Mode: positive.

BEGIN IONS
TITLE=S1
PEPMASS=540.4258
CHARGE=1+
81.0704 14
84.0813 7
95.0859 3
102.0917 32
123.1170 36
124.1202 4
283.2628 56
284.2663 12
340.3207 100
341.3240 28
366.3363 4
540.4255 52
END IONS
C31H58NO6+; most likely C31H57NO6 as [M+H]+. No structure assigned. (p = 0.81). Eluted at 333 s.
Peaks: 81.0704 C6H9+; 84.0813 C5H10N+; 102.0917 C5H12NO+; 283.2628 C18H35O2+; 340.3207 C21H42NO2+; 366.3363 C23H44NO2+ loss of C8H14O4; 540.4255 precursor
Possible structures for C31H57NO6 [M+H]+ (probability): CCCCCCCCCCCCCCCC(=O)OCCN1C(C)(C)CC(OC(=O)CCC(=O)O)CC1(C)C (in silico) (0.23); none of these (0.77)

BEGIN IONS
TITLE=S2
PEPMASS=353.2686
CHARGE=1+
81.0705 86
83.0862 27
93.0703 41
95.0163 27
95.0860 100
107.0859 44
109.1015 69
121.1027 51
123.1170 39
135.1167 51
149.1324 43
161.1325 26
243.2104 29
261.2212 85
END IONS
Tentatively the lipid MG 18:3 (C21H36O4, [M+H]+). (p = 0.56). Eluted at 332 s.
Peaks: 81.0705 C6H9+; 83.0862 C6H11+; 93.0703 C7H9+; 95.0860 C7H11+; 107.0859 C8H11+; 109.1015 C8H13+; 135.1167 C10H15+; 149.1324 C11H17+; 161.1325 C12H17+ loss of C9H20O4; 243.2104 C18H27+ loss of C3H10O4; 261.2212 C18H29O+ loss of C3H8O3

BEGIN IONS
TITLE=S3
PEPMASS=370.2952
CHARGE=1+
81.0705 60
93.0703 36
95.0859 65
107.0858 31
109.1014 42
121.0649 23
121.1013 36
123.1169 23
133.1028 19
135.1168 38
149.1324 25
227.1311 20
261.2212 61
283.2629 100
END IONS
Probably MG 18:3, C21H36O4, as [M+NH4]+. (p = 0.86). Eluted at 330 s.
Peaks: 81.0705 C6H9+; 93.0703 C7H9+; 95.0859 C7H11+; 107.0858 C8H11+; 109.1014 C8H13+; 121.0649 C8H9O+; 135.1168 C10H15+; 149.1324 C11H17+; 261.2212 C18H29O+ loss of C3H11NO3; 283.2629 C18H35O2+ loss of C3H5NO2

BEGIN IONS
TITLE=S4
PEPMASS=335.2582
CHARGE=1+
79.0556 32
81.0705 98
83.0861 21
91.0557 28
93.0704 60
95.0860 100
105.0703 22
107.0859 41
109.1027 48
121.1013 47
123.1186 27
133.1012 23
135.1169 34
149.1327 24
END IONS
Ranked ion formulas (unconfirmed): C21H35O3+ 0.51. If C21H35O3+: main product ions: 149.1327 C11H17+, 135.1169 C10H15+, 133.1012 C10H13+, 107.0859 C8H11+, 105.0703 C8H9+, 95.0860 C7H11+, 93.0704 C7H9+, 83.0861 C6H11+, 81.0705 C6H9+. Eluted at 327 s.

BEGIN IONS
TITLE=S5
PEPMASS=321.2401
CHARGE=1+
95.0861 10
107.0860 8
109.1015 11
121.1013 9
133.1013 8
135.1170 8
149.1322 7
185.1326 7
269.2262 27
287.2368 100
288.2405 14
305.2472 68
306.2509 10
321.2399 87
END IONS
Tentative composition C18H34NaO3+. Eluted at 329 s.

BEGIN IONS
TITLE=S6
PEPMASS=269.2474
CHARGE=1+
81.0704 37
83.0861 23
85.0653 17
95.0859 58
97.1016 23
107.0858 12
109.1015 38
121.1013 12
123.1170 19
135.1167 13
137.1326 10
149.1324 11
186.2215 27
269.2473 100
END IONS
C17H33O2+; most likely C17H32O2 as [M+H]+. No structure assigned. (p = 0.80). Eluted at 332 s.
Peaks: 81.0704 C6H9+ loss of C11H24O2; 83.0861 C6H11+ loss of C11H22O2; 85.0653 C5H9O+ loss of C12H24O; 95.0859 C7H11+ loss of C10H22O2; 97.1016 C7H13+ loss of C10H20O2; 107.0858 C8H11+ loss of C9H22O2; 109.1015 C8H13+ loss of C9H20O2; 135.1167 C10H15+ loss of C7H18O2; 137.1326 C10H17+ loss of C7H16O2; 269.2473 precursor

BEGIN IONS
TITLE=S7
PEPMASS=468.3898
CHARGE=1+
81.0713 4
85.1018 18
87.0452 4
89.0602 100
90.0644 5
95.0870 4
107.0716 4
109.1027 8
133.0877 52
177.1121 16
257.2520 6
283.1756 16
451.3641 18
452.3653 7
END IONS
Precursor loses NH3 to 451.3641. Small ions: 89.0602 C4H9O2+, 85.1018 C6H13+. Commonly read as 89.0602 (polyethylene glycol unit), though other structures fit. Eluted at 334 s.

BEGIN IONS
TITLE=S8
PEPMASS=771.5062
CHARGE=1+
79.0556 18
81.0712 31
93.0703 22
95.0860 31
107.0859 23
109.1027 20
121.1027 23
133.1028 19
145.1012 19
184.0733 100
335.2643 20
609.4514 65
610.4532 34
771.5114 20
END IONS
Small ions: 145.1012 C11H13+, 107.0859 C8H11+, 95.0860 C7H11+, 93.0703 C7H9+. Eluted at 331 s.

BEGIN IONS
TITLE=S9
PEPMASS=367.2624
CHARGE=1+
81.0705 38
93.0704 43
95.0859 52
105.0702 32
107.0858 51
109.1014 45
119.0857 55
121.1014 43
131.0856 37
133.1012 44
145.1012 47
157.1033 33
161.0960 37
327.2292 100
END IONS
Ion formula C25H35O2+; adduct and structure open. (p = 0.99). Eluted at 331 s.
Peaks: 81.0705 C6H9+; 93.0704 C7H9+; 95.0859 C7H11+; 105.0702 C8H9+; 107.0858 C8H11+; 109.1014 C8H13+; 119.0857 C9H11+; 131.0856 C10H11+; 133.1012 C10H13+; 145.1012 C11H13+; 161.0960 C11H13O+
Possible structures (probability): CC(C=O)=CC=CC=C(C)C=CC=C(C)C=CC1C(C)=CC(O)CC1(C)C as [M+H]+ (0.19); CC(C=O)=CC=CC=C(C)C=CC=C(C)C=CC1(O)C(C)(C)CCCC1(C)O as [M+H-H2O]+ (0.08); none of these (0.73)

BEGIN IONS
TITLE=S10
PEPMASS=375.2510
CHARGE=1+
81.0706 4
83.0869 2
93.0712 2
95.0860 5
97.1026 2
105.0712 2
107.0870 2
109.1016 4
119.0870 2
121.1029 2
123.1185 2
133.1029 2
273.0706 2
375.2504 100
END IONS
Ion formula C21H36NaO4+; adduct and structure open. Another ion of the same compound would help confirm this. Eluted at 328 s.

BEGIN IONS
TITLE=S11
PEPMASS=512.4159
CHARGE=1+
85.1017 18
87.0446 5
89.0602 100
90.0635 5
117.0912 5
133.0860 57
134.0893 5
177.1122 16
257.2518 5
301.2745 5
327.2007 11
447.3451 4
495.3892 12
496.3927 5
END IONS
[M+NH4]+ of C26H54O8; a weak lead is Dodecylheptaglycol, CCCCCCCCCCCCOCCOCCOCCOCCOCCOCCOCCO or something close to it. Likely class: Organooxygen compounds. (p = 0.69). Eluted at 332 s.
Peaks: 85.1017 C6H13+; 87.0446 C4H7O2+; 89.0602 C4H9O2+; 117.0912 C6H13O2+; 133.0860 C6H13O3+; 177.1122 C8H17O4+; 327.2007 C14H31O8+ loss of C12H27N; 495.3892 C26H55O8+ loss of NH3
Possible structures for C26H54O8 [M+NH4]+ (probability): Dodecylheptaglycol, CCCCCCCCCCCCOCCOCCOCCOCCOCCOCCOCCO (0.69); none of these (0.31)

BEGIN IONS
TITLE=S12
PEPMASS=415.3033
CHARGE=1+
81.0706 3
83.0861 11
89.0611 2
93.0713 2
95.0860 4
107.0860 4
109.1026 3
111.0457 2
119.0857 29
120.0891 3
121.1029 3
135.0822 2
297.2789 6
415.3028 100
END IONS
[M+Na]+ of C21H44O6; a weak lead is 2-[2-[2-[2-(2-undecoxyethoxy)ethoxy]ethoxy]ethoxy]ethanol, CCCCCCCCCCCOCCOCCOCCOCCOCCO or something close to it. Another ion of the same compound would help confirm this. (p = 0.60). Eluted at 326 s.
Peaks: 81.0706 C6H9+; 83.0861 C6H11+; 95.0860 C7H11+; 107.0860 C8H11+; 119.0857 C9H11+; 297.2789 C19H37O2+ loss of C2H7NaO4; 415.3028 precursor

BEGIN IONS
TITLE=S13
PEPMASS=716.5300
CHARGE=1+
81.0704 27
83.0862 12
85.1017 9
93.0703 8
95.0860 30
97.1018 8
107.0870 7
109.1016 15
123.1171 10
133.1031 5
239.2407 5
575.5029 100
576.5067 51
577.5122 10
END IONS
Small ions: 109.1016 C8H13+, 97.1018 C7H13+, 95.0860 C7H11+, 93.0703 C7H9+, 85.1017 C6H13+, 83.0862 C6H11+, 81.0704 C6H9+. Eluted at 332 s.

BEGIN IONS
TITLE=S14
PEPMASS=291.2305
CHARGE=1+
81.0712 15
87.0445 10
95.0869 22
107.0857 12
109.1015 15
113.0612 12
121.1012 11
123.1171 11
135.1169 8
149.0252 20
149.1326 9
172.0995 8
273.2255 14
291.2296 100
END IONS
Small ions: 149.1326 C11H17+, 135.1169 C10H15+, 109.1015 C8H13+, 107.0857 C8H11+, 87.0445 C4H7O2+. Eluted at 331 s.

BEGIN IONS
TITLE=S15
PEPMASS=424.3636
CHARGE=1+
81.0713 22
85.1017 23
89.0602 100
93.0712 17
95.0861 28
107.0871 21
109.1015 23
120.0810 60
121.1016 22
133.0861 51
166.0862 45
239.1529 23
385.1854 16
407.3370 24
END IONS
Ion formula C22H50NO6+; adduct and structure open. A better scan would help confirm this. (p = 0.97). Eluted at 335 s.
Peaks: 85.1017 C6H13+; 95.0861 C7H11+; 109.1015 C8H13+; 407.3370 C22H47O6+ loss of NH3

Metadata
Species: Zea mays
Instrument: Q-Exactive
Health: healthy
Method: Q-Exactive LC-MS/MS
Title: 3D-Maize I
Accession: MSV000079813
